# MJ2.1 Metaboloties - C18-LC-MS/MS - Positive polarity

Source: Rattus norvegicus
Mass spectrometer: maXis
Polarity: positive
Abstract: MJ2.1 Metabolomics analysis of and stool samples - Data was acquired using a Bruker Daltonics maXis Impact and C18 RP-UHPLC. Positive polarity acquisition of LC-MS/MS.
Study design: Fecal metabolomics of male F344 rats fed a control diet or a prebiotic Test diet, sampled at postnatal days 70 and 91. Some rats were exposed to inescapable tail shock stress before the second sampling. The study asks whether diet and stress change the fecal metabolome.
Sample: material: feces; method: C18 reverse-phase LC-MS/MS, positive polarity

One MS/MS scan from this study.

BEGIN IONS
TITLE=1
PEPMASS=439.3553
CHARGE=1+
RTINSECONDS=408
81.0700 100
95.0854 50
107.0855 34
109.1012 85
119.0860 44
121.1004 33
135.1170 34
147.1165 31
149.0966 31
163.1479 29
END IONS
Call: Tentative composition C30H47O2+. (p = 0.65).
Fragment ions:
- 163.1479 = C12H19+
- 149.0966 = C10H13O+
- 147.1165 = C11H15+
- 135.1170 = C10H15+
- 121.1004 = C9H13+
- 119.0860 = C9H11+
- 109.1012 = C8H13+
- 107.0855 = C8H11+
- 95.0854 = C7H11+
- 81.0700 = C6H9+
